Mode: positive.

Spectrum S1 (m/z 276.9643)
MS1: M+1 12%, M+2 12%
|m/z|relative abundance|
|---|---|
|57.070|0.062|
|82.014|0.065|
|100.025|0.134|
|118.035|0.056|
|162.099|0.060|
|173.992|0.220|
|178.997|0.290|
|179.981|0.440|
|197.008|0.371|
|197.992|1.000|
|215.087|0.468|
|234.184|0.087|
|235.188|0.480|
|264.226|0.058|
Losses from the precursor: SO3 to 197.008. It comes off at 14.6 min. Collision energy 35.

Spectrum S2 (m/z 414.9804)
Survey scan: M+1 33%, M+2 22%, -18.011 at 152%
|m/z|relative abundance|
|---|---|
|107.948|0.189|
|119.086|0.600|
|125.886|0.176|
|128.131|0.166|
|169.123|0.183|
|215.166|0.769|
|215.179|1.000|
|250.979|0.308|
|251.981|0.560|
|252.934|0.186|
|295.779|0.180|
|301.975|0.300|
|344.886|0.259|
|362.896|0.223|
No annotation. It comes off at 17.2 min. Collision energy 35.

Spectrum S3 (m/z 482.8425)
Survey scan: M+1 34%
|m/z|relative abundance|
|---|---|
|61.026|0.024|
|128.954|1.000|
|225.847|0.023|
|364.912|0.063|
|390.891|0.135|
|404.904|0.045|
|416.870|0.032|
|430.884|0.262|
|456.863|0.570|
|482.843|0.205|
Likely inorganic or metal-containing ion. (p = 0.80). It comes off at 24.0 min. Collision energy 35.

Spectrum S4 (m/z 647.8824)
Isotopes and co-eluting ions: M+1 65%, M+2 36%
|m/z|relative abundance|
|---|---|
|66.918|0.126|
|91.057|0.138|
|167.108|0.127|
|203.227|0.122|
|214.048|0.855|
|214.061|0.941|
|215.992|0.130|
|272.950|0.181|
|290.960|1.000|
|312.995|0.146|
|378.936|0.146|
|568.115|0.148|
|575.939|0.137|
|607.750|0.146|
Likely inorganic or metal-containing ion. This scan alone may not settle the call. (p = 0.78). It comes off at 20.3 min. Collision energy 35.

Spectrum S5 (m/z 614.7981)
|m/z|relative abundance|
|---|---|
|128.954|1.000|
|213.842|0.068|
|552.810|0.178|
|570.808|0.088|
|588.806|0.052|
Likely inorganic or metal-containing ion. (p = 0.80) The spectrum may be mixed. It comes off at 24.2 min. Collision energy 35.

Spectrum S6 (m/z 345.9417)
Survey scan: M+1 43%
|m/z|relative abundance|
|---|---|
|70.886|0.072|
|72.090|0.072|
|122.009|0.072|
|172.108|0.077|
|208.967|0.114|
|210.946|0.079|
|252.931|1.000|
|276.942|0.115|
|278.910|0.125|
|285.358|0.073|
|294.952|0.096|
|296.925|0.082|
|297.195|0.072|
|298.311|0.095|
Likely inorganic or metal-containing ion. (p = 0.80). It comes off at 16.1 min. Collision energy 35.

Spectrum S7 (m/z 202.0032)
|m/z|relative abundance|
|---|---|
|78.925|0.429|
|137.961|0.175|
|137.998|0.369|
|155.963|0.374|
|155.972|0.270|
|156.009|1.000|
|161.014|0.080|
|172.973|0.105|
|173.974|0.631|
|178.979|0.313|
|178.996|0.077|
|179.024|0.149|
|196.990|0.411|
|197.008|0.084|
Likely inorganic or metal-containing ion. (p = 0.80) The spectrum may be mixed. It comes off at 11.1 min. Collision energy 35.

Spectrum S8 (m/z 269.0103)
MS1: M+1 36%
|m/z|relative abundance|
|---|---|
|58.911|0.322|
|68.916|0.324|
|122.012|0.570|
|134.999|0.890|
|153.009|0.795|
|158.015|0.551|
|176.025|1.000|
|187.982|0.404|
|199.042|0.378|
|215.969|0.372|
Likely metal adduct ion. (p = 0.51). It comes off at 15.0 min. Collision energy 35.

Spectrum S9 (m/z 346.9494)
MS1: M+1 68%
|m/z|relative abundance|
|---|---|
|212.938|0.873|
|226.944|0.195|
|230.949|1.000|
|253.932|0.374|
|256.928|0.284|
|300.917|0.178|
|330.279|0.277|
Likely inorganic or metal-containing ion. (p = 0.80). It comes off at 12.4 min. Collision energy 35.

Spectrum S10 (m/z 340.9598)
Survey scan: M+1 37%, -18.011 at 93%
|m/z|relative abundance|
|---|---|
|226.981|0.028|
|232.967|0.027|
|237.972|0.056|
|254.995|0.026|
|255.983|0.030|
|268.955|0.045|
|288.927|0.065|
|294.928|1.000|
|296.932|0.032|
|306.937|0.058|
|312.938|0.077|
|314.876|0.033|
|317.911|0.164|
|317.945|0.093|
Likely inorganic or metal-containing ion. (p = 0.65). It comes off at 15.4 min. Collision energy 35.

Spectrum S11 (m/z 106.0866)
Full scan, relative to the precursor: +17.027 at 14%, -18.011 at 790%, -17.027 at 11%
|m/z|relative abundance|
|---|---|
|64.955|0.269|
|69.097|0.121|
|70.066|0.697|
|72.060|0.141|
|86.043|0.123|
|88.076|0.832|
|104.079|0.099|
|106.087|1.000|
[M+H]+ of C4H11NO2, probably Diethanolamine, OCCNCCO. Class: Organonitrogen compounds. This scan alone may not settle the call. (p = 0.81). It comes off at 15.9 min. Collision energy 35.
Fragment ions: 70.066: C4H8N+ (loss of 2 H2O); 88.076: C4H10NO+ (loss of H2O)
Possible structures for C4H11NO2 [M+H]+ (probability): Diethanolamine, OCCNCCO, p=0.81; none of these, p=0.19

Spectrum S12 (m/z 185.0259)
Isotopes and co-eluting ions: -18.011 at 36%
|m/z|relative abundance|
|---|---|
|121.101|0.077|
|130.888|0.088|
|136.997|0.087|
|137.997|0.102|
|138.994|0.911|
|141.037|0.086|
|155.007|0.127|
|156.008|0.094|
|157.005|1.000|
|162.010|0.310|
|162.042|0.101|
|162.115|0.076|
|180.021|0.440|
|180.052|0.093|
No annotation. It comes off at 17.6 min. Collision energy 35.

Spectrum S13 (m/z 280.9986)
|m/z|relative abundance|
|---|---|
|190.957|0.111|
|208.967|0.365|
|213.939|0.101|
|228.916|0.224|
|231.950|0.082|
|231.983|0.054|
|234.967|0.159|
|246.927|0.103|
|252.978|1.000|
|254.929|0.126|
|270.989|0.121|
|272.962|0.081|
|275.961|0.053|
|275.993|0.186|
Likely inorganic or metal-containing ion. (p = 0.80). It comes off at 14.2 min. Collision energy 35.

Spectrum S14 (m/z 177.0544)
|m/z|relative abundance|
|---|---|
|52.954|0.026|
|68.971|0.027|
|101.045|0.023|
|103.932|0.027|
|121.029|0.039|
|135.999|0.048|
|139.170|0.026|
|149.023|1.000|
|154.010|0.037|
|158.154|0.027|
Composition C10H9O3+; not identified further. This scan alone may not settle the call. (p = 0.94). It comes off at 22.8 min. Collision energy 35.
Fragment ions: 149.023: C8H5O3+ (loss of C2H4)
Possible structures (probability): Monoethyl phthalate, CCOC(=O)c1ccccc1C(=O)O as [M+H-H2O]+, p=0.30; spiro[1,3-benzodioxine-2,1'-cyclopropane]-4-one, O=C1OC2(CC2)Oc2ccccc21 as [M+H]+, p=0.03; none of these, p=0.67

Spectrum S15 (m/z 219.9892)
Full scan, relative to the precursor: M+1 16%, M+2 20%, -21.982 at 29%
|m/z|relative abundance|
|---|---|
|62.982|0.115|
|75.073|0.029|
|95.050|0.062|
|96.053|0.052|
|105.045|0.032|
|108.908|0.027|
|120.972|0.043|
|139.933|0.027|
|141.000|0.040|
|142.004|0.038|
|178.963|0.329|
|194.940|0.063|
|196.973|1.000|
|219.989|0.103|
Likely inorganic or metal-containing ion. (p = 0.80). It comes off at 24.1 min. Collision energy 35.

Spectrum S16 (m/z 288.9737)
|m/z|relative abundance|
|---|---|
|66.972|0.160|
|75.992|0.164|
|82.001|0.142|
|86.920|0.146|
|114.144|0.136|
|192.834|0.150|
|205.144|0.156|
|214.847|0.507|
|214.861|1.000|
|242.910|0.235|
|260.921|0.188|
Likely inorganic or metal-containing ion. (p = 0.65). It comes off at 11.3 min. Collision energy 35.

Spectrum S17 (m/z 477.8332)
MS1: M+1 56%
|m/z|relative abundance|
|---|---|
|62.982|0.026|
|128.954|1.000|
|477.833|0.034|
Likely inorganic or metal-containing ion. (p = 0.65). It comes off at 24.0 min. Collision energy 35.

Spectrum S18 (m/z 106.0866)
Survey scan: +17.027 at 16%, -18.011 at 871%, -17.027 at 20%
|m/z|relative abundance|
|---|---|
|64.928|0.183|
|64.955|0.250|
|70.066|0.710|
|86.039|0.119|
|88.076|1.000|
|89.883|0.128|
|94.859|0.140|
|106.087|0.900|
Best ion formula, uncertain: C4H12NO2+. This ion alone may not settle the call. (p = 0.90). It comes off at 19.2 min. Collision energy 35.
Fragment ions: 70.066: C4H8N+ (loss of 2 H2O); 88.076: C4H10NO+ (loss of H2O); 106.087: precursor

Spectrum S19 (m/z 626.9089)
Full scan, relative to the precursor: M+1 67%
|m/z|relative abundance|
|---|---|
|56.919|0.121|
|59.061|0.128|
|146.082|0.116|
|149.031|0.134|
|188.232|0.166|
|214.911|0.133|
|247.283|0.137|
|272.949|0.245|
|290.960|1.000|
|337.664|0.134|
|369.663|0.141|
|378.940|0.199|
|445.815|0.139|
Likely inorganic or metal-containing ion. (p = 0.65). It comes off at 11.6 min. Collision energy 35.

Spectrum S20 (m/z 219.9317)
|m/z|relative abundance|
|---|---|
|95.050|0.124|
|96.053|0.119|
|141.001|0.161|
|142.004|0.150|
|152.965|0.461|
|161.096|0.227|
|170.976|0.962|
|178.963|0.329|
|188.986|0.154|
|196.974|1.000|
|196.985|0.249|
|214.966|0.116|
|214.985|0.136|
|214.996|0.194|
Likely inorganic or metal-containing ion. (p = 0.65). It comes off at 23.7 min. Collision energy 35.

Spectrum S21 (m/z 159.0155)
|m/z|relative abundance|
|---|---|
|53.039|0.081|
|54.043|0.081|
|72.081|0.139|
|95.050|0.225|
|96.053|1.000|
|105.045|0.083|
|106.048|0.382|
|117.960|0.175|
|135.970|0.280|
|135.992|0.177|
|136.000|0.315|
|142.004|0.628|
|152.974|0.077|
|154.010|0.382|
No annotation. The spectrum may be mixed. It comes off at 14.3 min. Collision energy 35.

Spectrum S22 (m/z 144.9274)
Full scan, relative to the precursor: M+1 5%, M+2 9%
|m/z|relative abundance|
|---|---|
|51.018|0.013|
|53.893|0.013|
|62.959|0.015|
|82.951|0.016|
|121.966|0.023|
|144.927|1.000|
Likely inorganic or metal-containing ion. (p = 0.65). It comes off at 25.0 min. Collision energy 35.

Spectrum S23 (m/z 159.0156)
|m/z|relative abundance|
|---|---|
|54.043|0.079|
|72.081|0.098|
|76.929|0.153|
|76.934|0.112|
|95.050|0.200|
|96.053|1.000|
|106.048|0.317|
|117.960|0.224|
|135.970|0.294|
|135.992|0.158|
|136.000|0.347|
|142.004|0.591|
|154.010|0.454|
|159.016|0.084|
No annotation. The spectrum may be mixed. It comes off at 13.0 min. Collision energy 35.

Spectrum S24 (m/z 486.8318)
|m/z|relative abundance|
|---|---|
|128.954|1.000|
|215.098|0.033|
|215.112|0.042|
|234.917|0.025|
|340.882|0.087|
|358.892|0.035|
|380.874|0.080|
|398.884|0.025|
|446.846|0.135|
Likely inorganic or metal-containing ion. (p = 0.65). It comes off at 24.1 min. Collision energy 35.

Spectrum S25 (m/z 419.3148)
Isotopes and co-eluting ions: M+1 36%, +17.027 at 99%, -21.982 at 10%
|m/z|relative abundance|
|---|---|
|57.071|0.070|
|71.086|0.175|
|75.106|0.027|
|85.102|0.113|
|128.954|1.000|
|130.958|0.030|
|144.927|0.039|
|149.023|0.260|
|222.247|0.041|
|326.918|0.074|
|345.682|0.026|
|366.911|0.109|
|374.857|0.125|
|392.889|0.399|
Best ion formula, uncertain: C26H43O4+. Much of the strong signal is not assigned to this ion. It comes off at 24.2 min. Collision energy 35.

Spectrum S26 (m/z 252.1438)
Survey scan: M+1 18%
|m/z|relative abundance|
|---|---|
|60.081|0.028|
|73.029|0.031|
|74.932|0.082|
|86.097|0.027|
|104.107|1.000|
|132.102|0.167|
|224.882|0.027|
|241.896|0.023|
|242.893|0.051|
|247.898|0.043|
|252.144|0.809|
C10H22NO6+; most likely C10H22NO6 as [M]+. No structure assigned. (p = 0.78). It comes off at 11.0 min. Collision energy 35.
Fragment ions: 104.107: C5H14NO+; 132.102: C6H14NO2+; 252.144: precursor
Possible structures for C10H22NO6 [M]+ (probability): C[N+](C)(C)CCOC(=O)C(O)C(O)C(O)CO (in silico), p=0.20; none of these, p=0.80

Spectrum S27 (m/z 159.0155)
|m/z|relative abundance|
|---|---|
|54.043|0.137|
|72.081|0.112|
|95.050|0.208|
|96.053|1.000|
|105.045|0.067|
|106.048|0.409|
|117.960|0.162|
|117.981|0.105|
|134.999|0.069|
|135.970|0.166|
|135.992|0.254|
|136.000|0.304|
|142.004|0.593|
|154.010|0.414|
No annotation. The spectrum may be mixed. It comes off at 17.1 min. Collision energy 35.

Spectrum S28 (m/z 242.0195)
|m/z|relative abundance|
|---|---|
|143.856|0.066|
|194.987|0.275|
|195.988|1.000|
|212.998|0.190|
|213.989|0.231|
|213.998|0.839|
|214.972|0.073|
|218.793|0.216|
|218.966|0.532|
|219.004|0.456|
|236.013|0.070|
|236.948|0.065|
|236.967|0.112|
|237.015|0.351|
Losses from the precursor: C2H4 to 213.989. It comes off at 21.4 min. Collision energy 35.

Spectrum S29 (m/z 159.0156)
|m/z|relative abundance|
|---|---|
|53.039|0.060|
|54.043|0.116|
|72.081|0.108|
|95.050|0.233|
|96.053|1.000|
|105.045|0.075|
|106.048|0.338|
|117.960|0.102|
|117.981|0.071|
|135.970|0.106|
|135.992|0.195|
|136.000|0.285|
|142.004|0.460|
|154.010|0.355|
No annotation. The spectrum may be mixed. It comes off at 16.3 min. Collision energy 35.

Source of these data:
Acquired on: Q Exactive
Run type: blank
Method: HILIC positive mode DDA
Data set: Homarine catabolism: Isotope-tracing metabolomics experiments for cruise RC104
